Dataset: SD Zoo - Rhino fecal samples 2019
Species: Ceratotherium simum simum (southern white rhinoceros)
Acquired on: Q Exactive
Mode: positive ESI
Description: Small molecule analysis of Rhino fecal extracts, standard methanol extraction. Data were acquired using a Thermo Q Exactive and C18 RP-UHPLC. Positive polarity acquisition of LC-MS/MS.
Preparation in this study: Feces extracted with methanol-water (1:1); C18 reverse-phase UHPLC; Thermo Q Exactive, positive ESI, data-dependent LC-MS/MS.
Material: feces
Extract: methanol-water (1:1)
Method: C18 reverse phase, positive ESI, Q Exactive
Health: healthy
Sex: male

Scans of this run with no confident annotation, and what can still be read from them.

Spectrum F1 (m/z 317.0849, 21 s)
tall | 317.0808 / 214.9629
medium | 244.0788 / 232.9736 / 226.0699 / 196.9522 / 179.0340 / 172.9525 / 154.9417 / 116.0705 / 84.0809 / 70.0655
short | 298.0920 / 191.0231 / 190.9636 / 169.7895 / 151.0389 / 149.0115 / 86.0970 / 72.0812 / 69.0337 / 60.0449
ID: By mass alone: 116.0705 C5H10NO2+, 84.0809 C5H10N+, 72.0812 C4H10N+, 70.0655 C4H8N+, 69.0337 C4H5O+. No formula scored well. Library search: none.

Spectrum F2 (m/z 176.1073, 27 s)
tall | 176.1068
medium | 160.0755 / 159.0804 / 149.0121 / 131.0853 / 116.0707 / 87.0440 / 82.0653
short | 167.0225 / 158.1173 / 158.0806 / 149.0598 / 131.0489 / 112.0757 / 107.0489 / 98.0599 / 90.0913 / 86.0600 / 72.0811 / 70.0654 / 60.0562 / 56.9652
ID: Ion formula probably C11H14NO+. This scan alone may not settle the call. (p = 0.88).
Assigned peaks: 70.0654 C4H8N+ loss of C7H6O; 72.0811 C4H10N+ loss of C7H4O; 82.0653 C5H8N+ loss of C6H6O; 86.0600 C4H8NO+ loss of C7H6; 98.0599 C5H8NO+ loss of C6H6; 107.0489 C7H7O+ loss of C4H7N; 112.0757 C6H10NO+ loss of C5H4; 131.0489 C9H7O+ loss of C2H7N; 131.0853 C10H11+ loss of CH3NO; 159.0804 C11H11O+ loss of NH3; 160.0755 C10H10NO+ loss of CH4; 176.1068 C11H14NO+ precursor

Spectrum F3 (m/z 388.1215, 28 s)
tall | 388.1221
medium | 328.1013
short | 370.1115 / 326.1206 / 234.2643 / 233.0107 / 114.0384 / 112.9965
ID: Ion formula probably C14H23NNaO10+. (p = 0.74).
Possible structures for C14H23NO10 [M+Na]+ (probability): 0.46 N-acetyl-9-O-acetyl-2-O-methyl-alpha-neuraminic acid, COC1(C(=O)O)CC(O)C(NC(C)=O)C(C(O)C(O)COC(C)=O)O1; 0.54 none of these
Assigned peaks: 326.1206 C13H21NNaO7+ loss of CH2O3; 328.1013 C12H19NNaO8+ loss of C2H4O2; 370.1115 C14H21NNaO9+ loss of H2O; 388.1221 C14H23NNaO10+ precursor

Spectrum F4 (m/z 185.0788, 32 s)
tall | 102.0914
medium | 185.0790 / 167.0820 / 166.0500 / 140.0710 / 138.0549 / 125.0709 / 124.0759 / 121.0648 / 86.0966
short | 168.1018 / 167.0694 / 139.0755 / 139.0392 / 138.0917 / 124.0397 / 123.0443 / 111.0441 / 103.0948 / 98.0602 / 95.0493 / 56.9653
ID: By mass alone: 140.0710 C7H10NO2+, 139.0392 C7H7O3+, 138.0549 C7H8NO2+, 125.0709 C6H9N2O+, 124.0397 C6H6NO2+, 111.0441 C6H7O2+. No formula scored well. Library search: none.

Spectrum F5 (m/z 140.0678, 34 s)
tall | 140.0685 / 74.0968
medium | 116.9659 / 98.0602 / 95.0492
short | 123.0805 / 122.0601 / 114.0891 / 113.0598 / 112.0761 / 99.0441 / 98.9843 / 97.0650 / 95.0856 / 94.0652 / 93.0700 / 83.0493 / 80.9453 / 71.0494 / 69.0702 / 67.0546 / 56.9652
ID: Ion formula probably C5H11NNaO2+. The call may need more than this one scan.

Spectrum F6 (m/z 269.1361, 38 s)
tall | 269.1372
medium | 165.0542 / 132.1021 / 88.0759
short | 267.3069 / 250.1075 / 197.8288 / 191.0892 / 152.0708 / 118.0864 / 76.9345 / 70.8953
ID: Mass differences fit C6H6 to 191.0892. By mass alone: 132.1021 C6H14NO2+, 118.0864 C5H12NO2+, 88.0759 C4H10NO+. No formula scored well. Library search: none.

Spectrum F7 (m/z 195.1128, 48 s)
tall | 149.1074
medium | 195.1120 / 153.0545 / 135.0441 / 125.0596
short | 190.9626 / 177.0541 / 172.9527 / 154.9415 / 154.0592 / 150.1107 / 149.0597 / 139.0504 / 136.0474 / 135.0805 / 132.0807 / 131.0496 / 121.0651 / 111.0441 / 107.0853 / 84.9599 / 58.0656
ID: C10H15N2O2+; most likely C10H14N2O2 as [M+H]+. No structure assigned. (p = 0.89).
Assigned peaks: 58.0656 C3H8N+ loss of C7H7NO2; 111.0441 C6H7O2+ loss of C4H8N2; 125.0596 C7H9O2+ loss of C3H6N2; 132.0807 C9H10N+ loss of CH5NO2; 135.0441 C8H7O2+ loss of C2H8N2; 149.0597 C9H9O2+ loss of CH6N2; 149.1074 C9H13N2+ loss of CH2O2; 195.1120 C10H15N2O2+ precursor

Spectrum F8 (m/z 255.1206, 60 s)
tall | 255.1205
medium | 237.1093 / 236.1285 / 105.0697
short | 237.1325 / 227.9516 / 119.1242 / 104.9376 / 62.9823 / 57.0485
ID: Mass differences fit H2O to 237.1093. By mass alone: 105.0697 C8H9+. No formula scored well. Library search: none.

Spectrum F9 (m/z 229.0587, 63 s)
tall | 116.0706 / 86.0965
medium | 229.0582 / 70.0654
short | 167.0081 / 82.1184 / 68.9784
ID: Ion formula probably C10H10N2NaO3+. Another ion of the same compound would help confirm this.

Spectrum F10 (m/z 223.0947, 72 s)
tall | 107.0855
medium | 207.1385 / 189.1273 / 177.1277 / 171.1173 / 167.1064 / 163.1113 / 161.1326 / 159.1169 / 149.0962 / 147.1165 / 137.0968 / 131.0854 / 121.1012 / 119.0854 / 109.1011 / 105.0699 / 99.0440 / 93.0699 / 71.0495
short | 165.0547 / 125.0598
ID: Ion formula probably C10H16NaO4+. The call may need more than this one scan. (p = 0.69).
Assigned peaks: 71.0495 C4H7O+ loss of C6H9NaO3; 93.0699 C7H9+ loss of C3H7NaO4; 99.0440 C5H7O2+ loss of C5H9NaO2; 105.0699 C8H9+ loss of C2H7NaO4; 107.0855 C8H11+ loss of C2H5NaO4; 109.1011 C8H13+ loss of C2H3NaO4; 119.0854 C9H11+ loss of CH5NaO4; 121.1012 C9H13+ loss of CH3NaO4; 125.0598 C7H9O2+ loss of C3H7NaO2; 131.0854 C10H11+ loss of H5NaO4; 137.0968 C9H13O+ loss of CH3NaO3; 149.0962 C10H13O+ loss of H3NaO3

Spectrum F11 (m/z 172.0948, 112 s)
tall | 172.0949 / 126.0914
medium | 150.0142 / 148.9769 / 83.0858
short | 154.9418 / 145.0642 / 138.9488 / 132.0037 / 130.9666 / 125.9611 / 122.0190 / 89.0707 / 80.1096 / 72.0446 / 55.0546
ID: No formula scored well. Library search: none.

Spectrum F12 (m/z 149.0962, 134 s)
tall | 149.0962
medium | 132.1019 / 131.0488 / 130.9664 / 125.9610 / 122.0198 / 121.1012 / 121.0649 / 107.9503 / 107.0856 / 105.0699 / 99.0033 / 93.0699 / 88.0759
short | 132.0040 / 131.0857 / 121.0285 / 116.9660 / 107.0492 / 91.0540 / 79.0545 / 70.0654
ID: Mass differences fit H2O to 131.0857, CO to 121.1012, C2H4 to 121.0649, C2H2O to 107.0856. By mass alone: 131.0857 C10H11+, 121.1012 C9H13+, 121.0649 C8H9O+, 107.0856 C8H11+, 107.0492 C7H7O+, 105.0699 C8H9+, 93.0699 C7H9+, 91.0540 C7H7+, 79.0545 C6H7+. No formula scored well. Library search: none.

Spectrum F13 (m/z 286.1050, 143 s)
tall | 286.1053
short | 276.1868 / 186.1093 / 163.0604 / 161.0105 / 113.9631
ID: The ion is C14H17NNaO4+. Another ion of the same compound would help confirm this.

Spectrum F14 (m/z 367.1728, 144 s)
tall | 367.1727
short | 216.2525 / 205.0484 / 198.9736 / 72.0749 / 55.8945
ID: Ion formula probably C17H28NaO7+. Another ion of the same compound would help confirm this.

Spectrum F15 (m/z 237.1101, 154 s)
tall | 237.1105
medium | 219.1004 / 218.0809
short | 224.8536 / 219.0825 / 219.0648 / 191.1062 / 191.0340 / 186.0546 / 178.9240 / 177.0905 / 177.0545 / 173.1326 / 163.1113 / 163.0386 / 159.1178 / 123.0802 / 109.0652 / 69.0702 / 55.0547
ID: Mass differences fit H2O to 219.1004. By mass alone: 123.0802 C8H11O+, 109.0652 C7H9O+, 69.0702 C5H9+, 55.0547 C4H7+. No formula scored well. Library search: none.

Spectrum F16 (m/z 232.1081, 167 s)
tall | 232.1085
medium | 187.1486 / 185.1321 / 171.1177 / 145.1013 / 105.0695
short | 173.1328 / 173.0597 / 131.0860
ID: Ion formula probably C12H14N3O2+. Another ion of the same compound would help confirm this.

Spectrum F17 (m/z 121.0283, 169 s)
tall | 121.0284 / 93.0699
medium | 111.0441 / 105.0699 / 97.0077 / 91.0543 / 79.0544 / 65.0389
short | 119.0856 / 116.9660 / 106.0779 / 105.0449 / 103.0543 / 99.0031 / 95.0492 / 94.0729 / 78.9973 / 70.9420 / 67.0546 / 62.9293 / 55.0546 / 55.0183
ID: The ion is C7H5O2+.

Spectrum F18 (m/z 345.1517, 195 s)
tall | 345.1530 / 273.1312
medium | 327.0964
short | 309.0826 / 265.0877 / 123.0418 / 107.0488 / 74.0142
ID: Ion formula probably C14H26NaO8+. (p = 0.81).
Assigned peaks: 107.0488 C7H7O+; 123.0418 C5H8NaO2+; 273.1312 C11H22NaO6+ loss of C3H4O2; 345.1530 C14H26NaO8+ precursor

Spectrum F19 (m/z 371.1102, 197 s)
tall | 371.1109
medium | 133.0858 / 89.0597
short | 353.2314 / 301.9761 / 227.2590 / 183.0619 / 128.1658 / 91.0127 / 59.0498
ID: Ion formula probably C18H20NaO7+. (p = 0.51).
Assigned peaks: 59.0498 C3H7O+; 89.0597 C4H9O2+; 133.0858 C6H13O3+; 183.0619 C7H12NaO4+ loss of C11H8O3; 371.1109 C18H20NaO7+ precursor

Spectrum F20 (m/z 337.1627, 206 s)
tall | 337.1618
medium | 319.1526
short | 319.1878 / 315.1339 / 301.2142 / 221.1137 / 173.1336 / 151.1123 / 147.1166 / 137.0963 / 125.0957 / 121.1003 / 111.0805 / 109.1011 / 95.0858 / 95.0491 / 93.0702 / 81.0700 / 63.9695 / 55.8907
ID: Mass differences fit H2O to 319.1526. By mass alone: 147.1166 C11H15+, 137.0963 C9H13O+, 125.0957 C8H13O+, 111.0805 C7H11O+, 109.1011 C8H13+, 95.0858 C7H11+, 95.0491 C6H7O+, 93.0702 C7H9+, 81.0700 C6H9+. No formula scored well. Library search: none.

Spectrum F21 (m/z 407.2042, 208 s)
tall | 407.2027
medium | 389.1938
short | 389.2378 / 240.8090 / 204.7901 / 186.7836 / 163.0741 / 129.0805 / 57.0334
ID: Ion formula probably C20H32NaO7+. This scan alone may not settle the call.

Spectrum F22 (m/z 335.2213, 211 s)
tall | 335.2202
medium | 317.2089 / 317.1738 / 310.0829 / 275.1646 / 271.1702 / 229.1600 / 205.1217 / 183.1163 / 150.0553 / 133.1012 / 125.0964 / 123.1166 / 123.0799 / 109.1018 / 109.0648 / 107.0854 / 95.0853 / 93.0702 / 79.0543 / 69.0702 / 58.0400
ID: The ion is C20H31O4+. (p = 0.97).
Possible structures for C20H30O4 [M+H]+ (probability): 0.16 9,13-Epidioxy-8(14)-abieten-18-oic acid, CC(C)C12C=C3CCC4C(C)(C(=O)O)CCCC4(C)C3(CC1)OO2; 0.09 CC1(C(=O)O)CCCC2(C)C3CCC4CC3(CCC12)CC4C(=O)O; 0.06 CC(C)C1(O)C=C2C(=O)CC3C(C)(C(=O)O)CCCC3(C)C2CC1; 0.05 CC(C)C1=CC23CCC4C(C)(C(=O)O)CCCC4(C)C2CC1OO3; 0.64 none of these
Assigned peaks: 69.0702 C5H9+; 79.0543 C6H7+; 93.0702 C7H9+; 95.0853 C7H11+; 107.0854 C8H11+; 109.0648 C7H9O+; 109.1018 C8H13+; 123.0799 C8H11O+; 123.1166 C9H15+; 125.0964 C8H13O+; 133.1012 C10H13+; 183.1163 C14H15+ loss of C6H16O4; 205.1217 C13H17O2+ loss of C7H14O2; 271.1702 C18H23O2+ loss of C2H8O2; 275.1646 C17H23O3+ loss of C3H8O; 335.2202 C20H31O4+ precursor
